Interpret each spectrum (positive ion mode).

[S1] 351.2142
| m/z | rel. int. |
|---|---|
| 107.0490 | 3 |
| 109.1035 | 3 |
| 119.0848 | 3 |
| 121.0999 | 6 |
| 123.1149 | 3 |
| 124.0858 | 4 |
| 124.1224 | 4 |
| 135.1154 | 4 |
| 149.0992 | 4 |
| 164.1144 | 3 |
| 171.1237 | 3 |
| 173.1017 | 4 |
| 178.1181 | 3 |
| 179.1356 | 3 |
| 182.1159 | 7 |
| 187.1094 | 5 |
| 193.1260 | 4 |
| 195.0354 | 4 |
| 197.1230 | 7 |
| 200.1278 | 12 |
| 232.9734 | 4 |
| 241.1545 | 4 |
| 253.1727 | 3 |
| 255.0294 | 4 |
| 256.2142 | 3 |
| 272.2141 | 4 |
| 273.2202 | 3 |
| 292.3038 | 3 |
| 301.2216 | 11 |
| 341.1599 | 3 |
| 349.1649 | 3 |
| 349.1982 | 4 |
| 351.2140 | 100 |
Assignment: Best ion formula, uncertain: C18H32NaO5+. This spectrum alone may not be enough to confirm it. Retention time: 6.0 min.

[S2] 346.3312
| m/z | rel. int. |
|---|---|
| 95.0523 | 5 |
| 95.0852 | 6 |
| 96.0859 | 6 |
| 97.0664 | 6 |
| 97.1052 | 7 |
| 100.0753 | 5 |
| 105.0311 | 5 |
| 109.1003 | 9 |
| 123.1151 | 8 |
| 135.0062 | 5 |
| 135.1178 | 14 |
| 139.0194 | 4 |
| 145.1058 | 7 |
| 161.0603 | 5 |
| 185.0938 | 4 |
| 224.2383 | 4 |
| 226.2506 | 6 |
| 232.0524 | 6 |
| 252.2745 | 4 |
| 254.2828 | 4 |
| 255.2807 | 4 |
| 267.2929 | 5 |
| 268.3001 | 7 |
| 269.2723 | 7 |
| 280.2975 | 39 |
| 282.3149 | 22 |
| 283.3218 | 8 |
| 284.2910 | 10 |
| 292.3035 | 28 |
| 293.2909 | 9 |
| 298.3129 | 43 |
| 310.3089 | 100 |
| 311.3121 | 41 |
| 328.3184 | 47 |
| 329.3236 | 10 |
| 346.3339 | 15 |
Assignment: Composition C20H44NO3+; not identified further. A better scan would help confirm this. Retention time: 6.1 min.

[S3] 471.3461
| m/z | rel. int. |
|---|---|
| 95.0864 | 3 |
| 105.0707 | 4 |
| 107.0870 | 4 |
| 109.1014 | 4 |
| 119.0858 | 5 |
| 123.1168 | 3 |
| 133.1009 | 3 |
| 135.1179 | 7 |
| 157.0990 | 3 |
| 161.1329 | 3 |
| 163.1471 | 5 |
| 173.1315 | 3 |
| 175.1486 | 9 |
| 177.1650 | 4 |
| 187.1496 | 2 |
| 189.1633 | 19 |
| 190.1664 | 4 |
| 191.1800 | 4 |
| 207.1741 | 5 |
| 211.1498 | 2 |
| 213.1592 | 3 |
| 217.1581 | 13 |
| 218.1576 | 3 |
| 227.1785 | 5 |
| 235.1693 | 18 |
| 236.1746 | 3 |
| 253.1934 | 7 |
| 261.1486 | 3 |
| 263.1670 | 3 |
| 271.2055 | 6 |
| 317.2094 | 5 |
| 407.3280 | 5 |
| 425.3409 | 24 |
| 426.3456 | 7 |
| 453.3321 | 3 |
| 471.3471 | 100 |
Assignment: [M+H]+ of C30H46O4; best candidate, uncertain: enoxolone, CC1(C(=O)O)CCC2(C)CCC3(C)C(=CC(=O)C4C5(C)CCC(O)C(C)(C)C5CCC43C)C2C1. Retention time: 6.1 min.
Possible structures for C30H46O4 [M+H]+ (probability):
- enoxolone, CC1(C(=O)O)CCC2(C)CCC3(C)C(=CC(=O)C4C5(C)CCC(O)C(C)(C)C5CCC43C)C2C1: 58%
- Obtusilin, CC1CCC2(C(=O)O)CCC3(C)C(=CC(=O)C4C5(C)CCC(O)C(C)(C)C5CCC43C)C2C1C: 7%
- CC1(C)CCC2(C(=O)O)CCC3(C)C(=CC(=O)C4C5(C)CCC(O)C(C)(C)C5CCC43C)C2C1: 5%
- none of these: 30%
Peak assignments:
- m/z 95.0864 C7H11+
- m/z 105.0707 C8H9+
- m/z 109.1014 C8H13+
- m/z 119.0858 C9H11+
- m/z 123.1168 C9H15+
- m/z 133.1009 C10H13+
- m/z 135.1179 C10H15+
- m/z 161.1329 C12H17+
- m/z 175.1486 C13H19+
- m/z 189.1633 C14H21+
- m/z 191.1800 C14H23+
- m/z 207.1741 C14H23O+
- m/z 217.1581 C15H21O+
- m/z 227.1785 C17H23+
- m/z 235.1693 C15H23O2+
- m/z 261.1486 C16H21O3+
- m/z 271.2055 C19H27O+
- m/z 425.3409 C29H45O2+ (loss of CH2O2)
- m/z 471.3471 precursor

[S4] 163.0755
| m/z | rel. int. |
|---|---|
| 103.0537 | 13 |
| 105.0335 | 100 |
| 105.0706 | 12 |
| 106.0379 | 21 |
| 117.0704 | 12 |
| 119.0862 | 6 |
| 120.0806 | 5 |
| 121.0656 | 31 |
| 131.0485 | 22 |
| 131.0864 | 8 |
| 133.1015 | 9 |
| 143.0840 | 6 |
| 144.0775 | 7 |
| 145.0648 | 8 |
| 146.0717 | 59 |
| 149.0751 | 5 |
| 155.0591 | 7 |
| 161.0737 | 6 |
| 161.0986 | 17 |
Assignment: Likely Benzoylacetone, CC(=O)CC(=O)c1ccccc1 (C10H10O2, [M+H]+). Retention time: 6.2 min.
Possible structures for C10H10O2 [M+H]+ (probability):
- Benzoylacetone, CC(=O)CC(=O)c1ccccc1: 74%
- none of these: 26%
Peak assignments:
- m/z 103.0537 C8H7+ (loss of C2H4O2)
- m/z 105.0335 C7H5O+ benzoyl
- m/z 105.0706 C8H9+ (loss of C2H2O2)
- m/z 117.0704 C9H9+ (loss of CH2O2)
- m/z 119.0862 C9H11+ (loss of CO2)
- m/z 121.0656 C8H9O+ (loss of C2H2O)
- m/z 131.0485 C9H7O+ (loss of CH4O)
- m/z 145.0648 C10H9O+ (loss of H2O)
- m/z 146.0717 C10H10O+•

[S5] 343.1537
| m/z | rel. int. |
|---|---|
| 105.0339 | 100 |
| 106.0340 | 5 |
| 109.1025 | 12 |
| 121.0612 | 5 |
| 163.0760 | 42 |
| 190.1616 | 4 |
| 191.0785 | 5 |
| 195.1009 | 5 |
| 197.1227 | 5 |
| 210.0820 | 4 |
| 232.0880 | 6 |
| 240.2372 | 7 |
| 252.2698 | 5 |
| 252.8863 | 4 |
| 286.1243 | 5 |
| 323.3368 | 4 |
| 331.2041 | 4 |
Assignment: [M+H]+ of C20H22O5; best candidate, uncertain: Di(propylene glycol) dibenzoate, CC(COCC(C)OC(=O)c1ccccc1)OC(=O)c1ccccc1. Likely class: Benzene and substituted derivatives. Retention time: 6.3 min.
Possible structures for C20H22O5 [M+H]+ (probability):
- Di(propylene glycol) dibenzoate, CC(COCC(C)OC(=O)c1ccccc1)OC(=O)c1ccccc1: 58%
- 2-(2-benzoyloxypropoxy)propyl benzoate, CC(COC(=O)c1ccccc1)OCC(C)OC(=O)c1ccccc1: 15%
- 3-(3-benzoyloxypropoxy)propyl benzoate, O=C(OCCCOCCCOC(=O)c1ccccc1)c1ccccc1: 11%
- 2-(1-benzoyloxypropan-2-yloxy)propyl benzoate, CC(COC(=O)c1ccccc1)OC(C)COC(=O)c1ccccc1: 6%
- none of these: 10%
Peak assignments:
- m/z 105.0339 C7H5O+
- m/z 163.0760 C10H11O2+
- m/z 195.1009 C11H15O3+

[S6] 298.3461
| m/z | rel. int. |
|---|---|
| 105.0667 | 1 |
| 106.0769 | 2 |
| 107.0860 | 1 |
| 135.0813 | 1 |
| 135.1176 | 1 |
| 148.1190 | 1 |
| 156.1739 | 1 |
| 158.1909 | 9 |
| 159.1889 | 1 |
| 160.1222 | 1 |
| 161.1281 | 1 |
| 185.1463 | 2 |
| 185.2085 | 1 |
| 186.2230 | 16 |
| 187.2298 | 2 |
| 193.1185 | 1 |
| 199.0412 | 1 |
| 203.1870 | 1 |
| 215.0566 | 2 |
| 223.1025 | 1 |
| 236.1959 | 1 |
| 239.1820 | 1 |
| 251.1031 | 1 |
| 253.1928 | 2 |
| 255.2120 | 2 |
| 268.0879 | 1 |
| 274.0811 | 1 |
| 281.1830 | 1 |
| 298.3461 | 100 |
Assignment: Best ion formula, uncertain: C20H44N+. Retention time: 6.3 min.

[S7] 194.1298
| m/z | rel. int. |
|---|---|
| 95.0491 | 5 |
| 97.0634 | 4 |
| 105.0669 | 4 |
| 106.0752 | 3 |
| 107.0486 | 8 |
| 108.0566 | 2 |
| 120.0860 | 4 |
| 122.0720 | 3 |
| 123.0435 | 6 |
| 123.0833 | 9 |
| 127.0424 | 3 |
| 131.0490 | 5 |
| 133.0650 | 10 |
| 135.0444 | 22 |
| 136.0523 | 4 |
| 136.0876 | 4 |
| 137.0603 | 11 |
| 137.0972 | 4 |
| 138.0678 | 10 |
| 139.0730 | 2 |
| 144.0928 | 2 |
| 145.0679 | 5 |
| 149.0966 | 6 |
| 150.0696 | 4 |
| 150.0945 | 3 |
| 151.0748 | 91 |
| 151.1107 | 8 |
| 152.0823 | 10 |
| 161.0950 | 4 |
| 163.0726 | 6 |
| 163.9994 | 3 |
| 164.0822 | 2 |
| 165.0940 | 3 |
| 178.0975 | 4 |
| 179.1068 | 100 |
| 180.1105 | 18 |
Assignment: By mass alone: 149.0966 C10H13O+, 137.0603 C8H9O2+. Retention time: 6.3 min.

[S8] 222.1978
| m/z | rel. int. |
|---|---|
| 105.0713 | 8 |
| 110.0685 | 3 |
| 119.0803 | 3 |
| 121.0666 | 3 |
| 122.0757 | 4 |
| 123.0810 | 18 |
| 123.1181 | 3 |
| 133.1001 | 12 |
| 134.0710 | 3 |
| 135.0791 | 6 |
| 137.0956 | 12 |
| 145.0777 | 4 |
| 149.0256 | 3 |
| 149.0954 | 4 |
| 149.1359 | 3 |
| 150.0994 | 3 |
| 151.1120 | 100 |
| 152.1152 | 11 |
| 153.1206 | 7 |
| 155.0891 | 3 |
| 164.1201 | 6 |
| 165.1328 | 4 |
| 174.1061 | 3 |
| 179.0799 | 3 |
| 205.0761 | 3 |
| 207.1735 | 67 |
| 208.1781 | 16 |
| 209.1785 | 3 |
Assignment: By mass alone: 151.1120 C10H15O+. Retention time: 6.3 min.

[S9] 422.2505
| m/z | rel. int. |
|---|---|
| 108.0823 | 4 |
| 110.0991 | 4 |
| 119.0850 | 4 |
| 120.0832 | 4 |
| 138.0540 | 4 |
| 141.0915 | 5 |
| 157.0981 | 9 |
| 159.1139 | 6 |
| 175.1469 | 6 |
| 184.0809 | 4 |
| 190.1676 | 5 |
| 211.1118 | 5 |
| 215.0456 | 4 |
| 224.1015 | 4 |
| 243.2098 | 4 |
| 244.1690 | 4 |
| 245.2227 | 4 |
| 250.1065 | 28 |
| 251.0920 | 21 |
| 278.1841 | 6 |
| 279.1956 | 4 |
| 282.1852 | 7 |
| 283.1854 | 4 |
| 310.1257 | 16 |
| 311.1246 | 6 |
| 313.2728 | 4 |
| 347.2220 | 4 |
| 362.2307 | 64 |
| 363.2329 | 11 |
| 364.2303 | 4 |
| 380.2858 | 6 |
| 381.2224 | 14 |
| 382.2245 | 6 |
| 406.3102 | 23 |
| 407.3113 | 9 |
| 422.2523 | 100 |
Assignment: Best ion formula, uncertain: C21H37NNaO6+. A better scan would help confirm this. Retention time: 6.3 min.

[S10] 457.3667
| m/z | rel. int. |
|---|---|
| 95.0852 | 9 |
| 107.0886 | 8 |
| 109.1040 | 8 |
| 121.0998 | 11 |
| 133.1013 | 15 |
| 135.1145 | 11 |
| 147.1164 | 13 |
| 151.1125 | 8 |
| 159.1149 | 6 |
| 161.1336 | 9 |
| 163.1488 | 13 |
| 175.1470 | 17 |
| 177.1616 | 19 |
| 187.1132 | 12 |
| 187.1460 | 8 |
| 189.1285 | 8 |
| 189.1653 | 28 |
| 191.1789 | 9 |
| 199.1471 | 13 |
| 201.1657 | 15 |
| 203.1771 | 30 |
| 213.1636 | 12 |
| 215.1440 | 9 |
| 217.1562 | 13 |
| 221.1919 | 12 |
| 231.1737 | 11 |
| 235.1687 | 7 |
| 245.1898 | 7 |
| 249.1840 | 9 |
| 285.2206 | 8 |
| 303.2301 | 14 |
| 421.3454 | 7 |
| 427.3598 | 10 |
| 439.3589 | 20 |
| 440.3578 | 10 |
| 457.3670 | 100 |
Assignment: Composition C30H49O3+; not identified further. Retention time: 6.4 min.

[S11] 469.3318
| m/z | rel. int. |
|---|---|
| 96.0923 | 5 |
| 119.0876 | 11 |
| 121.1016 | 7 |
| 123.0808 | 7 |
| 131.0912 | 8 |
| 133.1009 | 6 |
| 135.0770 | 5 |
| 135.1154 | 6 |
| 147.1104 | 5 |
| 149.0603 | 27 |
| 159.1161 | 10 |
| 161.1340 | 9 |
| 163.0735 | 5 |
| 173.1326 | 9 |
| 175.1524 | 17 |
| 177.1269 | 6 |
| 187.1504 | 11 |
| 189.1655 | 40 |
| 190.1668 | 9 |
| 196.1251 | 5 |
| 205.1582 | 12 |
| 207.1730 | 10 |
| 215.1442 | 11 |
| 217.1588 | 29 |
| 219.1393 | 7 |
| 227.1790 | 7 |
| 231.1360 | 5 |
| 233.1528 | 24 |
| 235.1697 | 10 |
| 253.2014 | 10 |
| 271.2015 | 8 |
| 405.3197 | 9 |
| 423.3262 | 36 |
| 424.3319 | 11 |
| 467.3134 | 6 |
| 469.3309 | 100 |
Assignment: Composition C30H45O4+; not identified further. Retention time: 6.5 min.

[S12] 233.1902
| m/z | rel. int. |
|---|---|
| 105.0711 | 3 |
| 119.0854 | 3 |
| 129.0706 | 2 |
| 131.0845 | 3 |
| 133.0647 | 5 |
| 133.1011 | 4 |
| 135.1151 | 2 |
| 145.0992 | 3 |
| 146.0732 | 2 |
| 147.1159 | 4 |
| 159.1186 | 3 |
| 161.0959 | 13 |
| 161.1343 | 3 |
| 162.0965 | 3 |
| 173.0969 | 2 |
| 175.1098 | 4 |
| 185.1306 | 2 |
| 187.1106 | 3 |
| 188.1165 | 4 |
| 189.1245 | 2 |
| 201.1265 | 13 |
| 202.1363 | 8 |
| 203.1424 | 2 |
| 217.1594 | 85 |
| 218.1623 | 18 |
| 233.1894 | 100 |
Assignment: Likely formula C16H24O ([M+H]+, ion C16H25O+). A better scan would help confirm this. Retention time: 6.6 min.
Peak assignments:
- m/z 133.0647 C9H9O+
- m/z 133.1011 C10H13+
- m/z 161.0959 C11H13O+ (loss of C5H12)
- m/z 217.1594 C15H21O+ (loss of CH4)
- m/z 233.1894 precursor

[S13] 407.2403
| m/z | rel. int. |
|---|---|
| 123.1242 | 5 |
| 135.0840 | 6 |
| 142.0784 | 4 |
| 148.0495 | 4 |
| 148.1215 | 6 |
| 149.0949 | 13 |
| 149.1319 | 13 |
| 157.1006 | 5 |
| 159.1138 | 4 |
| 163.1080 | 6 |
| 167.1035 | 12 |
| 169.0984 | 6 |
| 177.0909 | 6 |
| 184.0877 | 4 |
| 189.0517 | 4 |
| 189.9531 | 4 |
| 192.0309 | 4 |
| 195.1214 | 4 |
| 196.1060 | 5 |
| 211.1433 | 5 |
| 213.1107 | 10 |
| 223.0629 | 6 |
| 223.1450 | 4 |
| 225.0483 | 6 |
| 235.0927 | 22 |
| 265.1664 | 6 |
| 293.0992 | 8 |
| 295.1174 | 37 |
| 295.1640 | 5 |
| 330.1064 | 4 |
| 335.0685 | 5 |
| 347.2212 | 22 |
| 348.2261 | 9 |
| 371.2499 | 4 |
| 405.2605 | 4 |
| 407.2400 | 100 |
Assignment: Best ion formula, uncertain: C21H36NaO6+. Retention time: 6.6 min.

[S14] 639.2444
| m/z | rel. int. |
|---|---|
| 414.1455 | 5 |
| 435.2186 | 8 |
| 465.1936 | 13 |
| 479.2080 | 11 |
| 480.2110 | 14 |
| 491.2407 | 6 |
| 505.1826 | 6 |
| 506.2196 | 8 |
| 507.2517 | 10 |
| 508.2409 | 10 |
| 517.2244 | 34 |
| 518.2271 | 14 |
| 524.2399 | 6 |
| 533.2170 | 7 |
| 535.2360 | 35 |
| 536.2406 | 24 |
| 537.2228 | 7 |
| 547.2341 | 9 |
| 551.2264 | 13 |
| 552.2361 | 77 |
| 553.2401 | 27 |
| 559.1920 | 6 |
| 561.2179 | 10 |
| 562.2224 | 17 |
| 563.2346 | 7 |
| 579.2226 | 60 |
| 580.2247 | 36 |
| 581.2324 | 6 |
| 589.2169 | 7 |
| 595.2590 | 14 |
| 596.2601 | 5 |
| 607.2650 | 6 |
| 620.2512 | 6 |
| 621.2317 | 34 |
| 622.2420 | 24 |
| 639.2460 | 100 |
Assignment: Likely formula C35H34N4O8 ([M+H]+, ion C35H35N4O8+). Likely class: Tetrapyrroles and derivatives. Retention time: 6.7 min.
Peak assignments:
- m/z 414.1455 C24H20N3O4+
- m/z 465.1936 C28H25N4O3+
- m/z 480.2110 C26H30N3O6+
- m/z 535.2360 C32H31N4O4+
- m/z 579.2226 C33H31N4O6+ (loss of C2H4O2)
- m/z 621.2317 C35H33N4O7+ (loss of H2O)
- m/z 622.2420 C35H34N4O7+•
- m/z 639.2460 precursor

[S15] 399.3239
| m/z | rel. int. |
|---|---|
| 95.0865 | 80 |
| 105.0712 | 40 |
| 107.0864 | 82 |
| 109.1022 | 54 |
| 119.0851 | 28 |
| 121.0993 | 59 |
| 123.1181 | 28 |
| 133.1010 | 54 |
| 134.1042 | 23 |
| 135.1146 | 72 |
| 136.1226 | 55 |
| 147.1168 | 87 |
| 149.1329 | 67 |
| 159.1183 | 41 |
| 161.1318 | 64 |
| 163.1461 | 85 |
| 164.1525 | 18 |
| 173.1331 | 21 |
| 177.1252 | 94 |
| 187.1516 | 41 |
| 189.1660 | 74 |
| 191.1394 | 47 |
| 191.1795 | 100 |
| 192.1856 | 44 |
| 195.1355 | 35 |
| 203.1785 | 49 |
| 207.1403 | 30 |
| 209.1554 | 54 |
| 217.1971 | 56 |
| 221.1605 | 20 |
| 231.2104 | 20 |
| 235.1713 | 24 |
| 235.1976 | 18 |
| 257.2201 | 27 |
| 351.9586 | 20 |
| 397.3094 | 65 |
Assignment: Best ion formula, uncertain: C27H43O2+. A better scan would help confirm this. Retention time: 6.8 min.

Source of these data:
Species: Atta texana
Mass spectrometer: maXis
Study design: A laboratory Atta texana fungus garden fed maple leaves was deconstructed into maple leaves, four fungus garden layers (A to D, top to bottom) and three trash locations (top, middle, bottom). Extracts were profiled by LC-MS/MS to map how molecules change as plant material passes through the garden.
Extract: dichloromethane-methanol (2:1)
Material: fungus garden
Setting: fungus garden layer C
Method: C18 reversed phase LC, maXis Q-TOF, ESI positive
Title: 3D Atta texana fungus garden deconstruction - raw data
